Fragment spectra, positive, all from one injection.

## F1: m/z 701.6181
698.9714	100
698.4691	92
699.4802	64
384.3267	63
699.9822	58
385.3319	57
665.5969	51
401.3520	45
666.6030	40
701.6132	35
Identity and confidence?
Best ion formula, uncertain: C44H81N2O4+. Observed at 8.1 min.

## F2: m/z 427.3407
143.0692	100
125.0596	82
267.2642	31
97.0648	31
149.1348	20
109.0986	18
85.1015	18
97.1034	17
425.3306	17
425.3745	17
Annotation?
Best ion formula, uncertain: C25H47O5+. This scan alone may not settle the call. Confidence 0.83. Observed at 8.2 min.
Peak formulas, by exact mass: m/z 143.0692 C7H11O3+ | m/z 125.0596 C7H9O2+ | m/z 97.0648 C6H9O+ | m/z 85.1015 C6H13+

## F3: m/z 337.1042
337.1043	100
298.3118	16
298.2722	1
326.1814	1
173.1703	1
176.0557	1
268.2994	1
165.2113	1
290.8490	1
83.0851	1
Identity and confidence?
Best ion formula, uncertain: C18H18NaO5+. This scan alone may not settle the call. Observed at 8.2 min.

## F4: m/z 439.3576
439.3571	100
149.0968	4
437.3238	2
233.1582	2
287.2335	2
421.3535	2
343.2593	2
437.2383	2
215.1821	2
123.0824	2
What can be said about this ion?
The ion is C30H47O2+. This scan alone may not settle the call. Observed at 8.2 min.

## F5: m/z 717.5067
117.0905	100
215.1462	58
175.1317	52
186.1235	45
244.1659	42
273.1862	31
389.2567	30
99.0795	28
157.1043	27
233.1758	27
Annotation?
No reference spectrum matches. No formula scored well. Small ions: 117.0905 C6H13O2+. Observed at 8.2 min.

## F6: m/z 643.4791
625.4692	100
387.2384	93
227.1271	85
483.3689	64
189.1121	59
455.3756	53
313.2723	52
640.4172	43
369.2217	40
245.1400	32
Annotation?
The ion is C36H67O9+. Observed at 8.2 min.

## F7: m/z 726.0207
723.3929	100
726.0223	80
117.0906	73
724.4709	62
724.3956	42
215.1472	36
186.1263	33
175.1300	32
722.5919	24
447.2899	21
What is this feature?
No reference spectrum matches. No formula scored well. Small ions: 117.0906 C6H13O2+. Observed at 8.2 min.

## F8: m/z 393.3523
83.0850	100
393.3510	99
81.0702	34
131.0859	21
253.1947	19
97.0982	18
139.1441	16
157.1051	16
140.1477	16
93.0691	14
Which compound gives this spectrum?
Best ion formula, uncertain: C29H45+. This scan alone may not settle the call. Confidence 0.76. Observed at 8.2 min.
Peak formulas, by exact mass: m/z 393.3510 C29H45+ (precursor) | m/z 253.1947 C19H25+ loss of C10H20 | m/z 131.0859 C10H11+ | m/z 93.0691 C7H9+ | m/z 83.0850 C6H11+ | m/z 81.0702 C6H9+

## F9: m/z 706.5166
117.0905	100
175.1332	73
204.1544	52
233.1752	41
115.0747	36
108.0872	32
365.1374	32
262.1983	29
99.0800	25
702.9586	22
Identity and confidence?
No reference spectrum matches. No formula scored well. Small ions: 117.0905 C6H13O2+, 115.0747 C6H11O2+, 99.0800 C6H11O+. Observed at 8.2 min.

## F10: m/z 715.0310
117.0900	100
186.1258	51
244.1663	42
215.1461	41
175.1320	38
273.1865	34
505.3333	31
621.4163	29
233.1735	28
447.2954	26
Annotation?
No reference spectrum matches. No formula scored well. Observed at 8.2 min.

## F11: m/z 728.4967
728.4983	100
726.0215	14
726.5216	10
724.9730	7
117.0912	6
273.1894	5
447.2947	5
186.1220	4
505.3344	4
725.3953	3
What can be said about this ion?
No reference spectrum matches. No formula scored well. Small ions: 117.0912 C6H13O2+. Observed at 8.3 min.

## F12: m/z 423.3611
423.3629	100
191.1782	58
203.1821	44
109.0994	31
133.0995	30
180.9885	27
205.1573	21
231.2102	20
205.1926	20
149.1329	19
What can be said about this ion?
Best ion formula, uncertain: C30H47O+. This scan alone may not settle the call. Observed at 8.3 min.

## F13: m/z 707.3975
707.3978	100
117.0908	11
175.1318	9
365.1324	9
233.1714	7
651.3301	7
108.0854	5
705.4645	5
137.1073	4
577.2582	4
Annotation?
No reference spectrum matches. No formula scored well. Small ions: 137.1073 C8H13N2+, 117.0908 C6H13O2+. Observed at 8.3 min.

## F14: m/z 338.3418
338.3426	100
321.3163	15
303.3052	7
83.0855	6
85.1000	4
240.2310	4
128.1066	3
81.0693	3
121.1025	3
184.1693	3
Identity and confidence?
The ion is C22H44NO+. Observed at 8.3 min.

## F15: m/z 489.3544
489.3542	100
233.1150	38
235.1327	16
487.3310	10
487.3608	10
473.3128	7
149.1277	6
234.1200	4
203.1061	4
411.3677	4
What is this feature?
C28H50NaO5+; most likely C28H50O5 as [M+Na]+. No structure assigned. This scan alone may not settle the call. Confidence 0.79. Observed at 8.3 min.
Peak formulas, by exact mass: m/z 489.3542 C28H50NaO5+ (precursor) | m/z 235.1327 C14H19O3+ | m/z 233.1150 C12H18NaO3+ | m/z 203.1061 C13H15O2+

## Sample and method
Source: Homo sapiens
Acquired on: maXis
Material: feces
Dataset: Danone fermentation study
Keywords: fecal, fermentation, fermented foods
